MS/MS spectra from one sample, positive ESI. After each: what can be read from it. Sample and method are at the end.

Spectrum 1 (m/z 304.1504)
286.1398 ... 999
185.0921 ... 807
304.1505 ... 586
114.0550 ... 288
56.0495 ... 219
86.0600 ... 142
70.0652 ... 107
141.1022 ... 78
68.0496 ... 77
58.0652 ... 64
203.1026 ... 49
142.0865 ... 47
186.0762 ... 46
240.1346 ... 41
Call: Likely Nicotianamine, NC(CCNC(CCN1CCC1C(=O)O)C(=O)O)C(=O)O (C12H21N3O6, [M+H]+). Class: Carboxylic acids and derivatives.
Peaks:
  m/z 304.1505 precursor
  m/z 286.1398 C12H20N3O5+ (H2O lost)
  m/z 240.1346 C11H18N3O3+ (CH2O2 + H2O lost)
  m/z 203.1026 C8H15N2O4+
  m/z 186.0762 C8H12NO4+
  m/z 185.0921 C8H13N2O3+
  m/z 142.0865 C7H12NO2+
  m/z 141.1022 C7H13N2O+
  m/z 114.0550 C5H8NO2+
  m/z 86.0600 C4H8NO+
  m/z 70.0652 C4H8N+
  m/z 68.0496 C4H6N+
  m/z 58.0652 C3H8N+
  m/z 56.0495 C3H6N+
Structure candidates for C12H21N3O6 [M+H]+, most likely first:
  Nicotianamine, NC(CCNC(CCN1CCC1C(=O)O)C(=O)O)C(=O)O: 0.75
  something else: 0.25

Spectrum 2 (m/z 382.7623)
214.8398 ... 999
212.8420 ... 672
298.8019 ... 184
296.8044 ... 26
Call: Likely inorganic or metal-containing ion.

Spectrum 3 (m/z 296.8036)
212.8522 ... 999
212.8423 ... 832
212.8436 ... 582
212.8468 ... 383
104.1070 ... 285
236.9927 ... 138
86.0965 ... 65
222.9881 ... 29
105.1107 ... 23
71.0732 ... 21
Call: Likely inorganic or metal-containing ion.
